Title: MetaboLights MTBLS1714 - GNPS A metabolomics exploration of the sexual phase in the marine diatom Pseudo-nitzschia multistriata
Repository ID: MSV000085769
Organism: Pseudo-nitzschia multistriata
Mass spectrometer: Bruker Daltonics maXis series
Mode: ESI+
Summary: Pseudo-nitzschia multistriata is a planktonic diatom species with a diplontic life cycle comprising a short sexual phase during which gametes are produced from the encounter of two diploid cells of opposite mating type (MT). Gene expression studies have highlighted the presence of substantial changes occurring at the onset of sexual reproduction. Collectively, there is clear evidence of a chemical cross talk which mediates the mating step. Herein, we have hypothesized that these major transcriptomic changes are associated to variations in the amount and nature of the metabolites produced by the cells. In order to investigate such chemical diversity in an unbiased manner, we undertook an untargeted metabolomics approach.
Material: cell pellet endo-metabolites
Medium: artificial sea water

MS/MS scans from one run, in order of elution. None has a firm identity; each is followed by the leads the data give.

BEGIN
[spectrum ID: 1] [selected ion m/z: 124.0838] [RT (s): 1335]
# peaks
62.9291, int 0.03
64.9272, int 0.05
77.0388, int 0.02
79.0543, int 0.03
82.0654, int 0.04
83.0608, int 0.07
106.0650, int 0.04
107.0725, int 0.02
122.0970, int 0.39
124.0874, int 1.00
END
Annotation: No confident formula. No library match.

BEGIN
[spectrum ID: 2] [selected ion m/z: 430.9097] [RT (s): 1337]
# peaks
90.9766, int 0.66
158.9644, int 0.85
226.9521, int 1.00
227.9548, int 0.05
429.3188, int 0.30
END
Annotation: Reads as inorganic or metal-containing ion. (p = 0.80)

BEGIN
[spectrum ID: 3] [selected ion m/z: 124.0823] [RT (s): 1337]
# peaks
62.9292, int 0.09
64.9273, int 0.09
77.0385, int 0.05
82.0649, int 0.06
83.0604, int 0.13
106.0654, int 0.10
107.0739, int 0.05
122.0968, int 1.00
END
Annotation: No confident formula. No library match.

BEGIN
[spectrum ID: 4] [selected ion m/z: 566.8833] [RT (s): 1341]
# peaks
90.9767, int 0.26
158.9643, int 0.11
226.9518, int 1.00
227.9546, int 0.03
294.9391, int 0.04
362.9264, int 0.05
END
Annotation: Reads as inorganic or metal-containing ion. (p = 0.80)

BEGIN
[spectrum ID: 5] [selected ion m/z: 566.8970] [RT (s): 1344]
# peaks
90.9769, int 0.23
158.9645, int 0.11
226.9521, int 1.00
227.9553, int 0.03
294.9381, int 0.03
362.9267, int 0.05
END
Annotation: Reads as inorganic or metal-containing ion. (p = 0.80)

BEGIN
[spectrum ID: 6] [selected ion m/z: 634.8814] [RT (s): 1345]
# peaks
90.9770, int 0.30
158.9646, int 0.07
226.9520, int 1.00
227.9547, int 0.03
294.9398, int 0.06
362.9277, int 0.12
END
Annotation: Reads as inorganic or metal-containing ion. (p = 0.80)

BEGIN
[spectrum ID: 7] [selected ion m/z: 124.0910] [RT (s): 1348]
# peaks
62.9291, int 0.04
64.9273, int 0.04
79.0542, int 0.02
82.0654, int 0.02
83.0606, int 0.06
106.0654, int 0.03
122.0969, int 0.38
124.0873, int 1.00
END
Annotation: No confident formula. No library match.

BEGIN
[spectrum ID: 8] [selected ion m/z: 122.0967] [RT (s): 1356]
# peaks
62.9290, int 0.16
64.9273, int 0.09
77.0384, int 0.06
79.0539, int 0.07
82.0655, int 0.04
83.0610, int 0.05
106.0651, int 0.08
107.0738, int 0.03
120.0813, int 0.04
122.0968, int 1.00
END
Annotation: C8H12N+; most likely C8H11N as [M+H]+. No structure assigned.

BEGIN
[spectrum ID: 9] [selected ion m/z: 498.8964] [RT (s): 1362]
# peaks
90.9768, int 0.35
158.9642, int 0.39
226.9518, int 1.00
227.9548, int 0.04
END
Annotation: Reads as inorganic or metal-containing ion. (p = 0.80)

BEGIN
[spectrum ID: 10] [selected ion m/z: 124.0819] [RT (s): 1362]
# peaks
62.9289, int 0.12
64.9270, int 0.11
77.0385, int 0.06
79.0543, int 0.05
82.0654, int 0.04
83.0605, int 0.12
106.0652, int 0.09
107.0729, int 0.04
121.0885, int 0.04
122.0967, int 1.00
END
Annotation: No confident formula. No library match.

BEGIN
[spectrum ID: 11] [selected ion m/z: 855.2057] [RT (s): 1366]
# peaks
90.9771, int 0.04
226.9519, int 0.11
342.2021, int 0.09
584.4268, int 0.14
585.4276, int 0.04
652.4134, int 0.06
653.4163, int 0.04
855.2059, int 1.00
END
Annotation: Reads as siloxane background ion. This scan alone may not settle the call. (p = 0.93)

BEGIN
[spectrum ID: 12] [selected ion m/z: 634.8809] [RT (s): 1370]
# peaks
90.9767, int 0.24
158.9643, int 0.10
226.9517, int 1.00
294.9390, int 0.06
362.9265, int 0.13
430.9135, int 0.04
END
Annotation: Reads as inorganic or metal-containing ion. (p = 0.80)

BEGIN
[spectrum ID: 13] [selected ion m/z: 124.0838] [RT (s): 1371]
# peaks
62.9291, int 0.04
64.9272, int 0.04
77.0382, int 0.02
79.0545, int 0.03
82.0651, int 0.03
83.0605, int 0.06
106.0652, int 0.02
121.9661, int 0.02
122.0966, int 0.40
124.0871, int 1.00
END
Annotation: No confident formula. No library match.

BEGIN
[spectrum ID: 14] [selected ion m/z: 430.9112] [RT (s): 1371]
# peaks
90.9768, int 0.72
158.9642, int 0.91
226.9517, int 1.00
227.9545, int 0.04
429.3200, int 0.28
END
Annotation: Reads as inorganic or metal-containing ion. (p = 0.80)

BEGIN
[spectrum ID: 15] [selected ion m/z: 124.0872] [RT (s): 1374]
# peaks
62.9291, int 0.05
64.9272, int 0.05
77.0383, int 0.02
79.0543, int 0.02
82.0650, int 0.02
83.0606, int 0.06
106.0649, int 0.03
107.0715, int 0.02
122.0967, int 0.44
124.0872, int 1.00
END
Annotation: Best ion formula, uncertain: C6H10N3+.
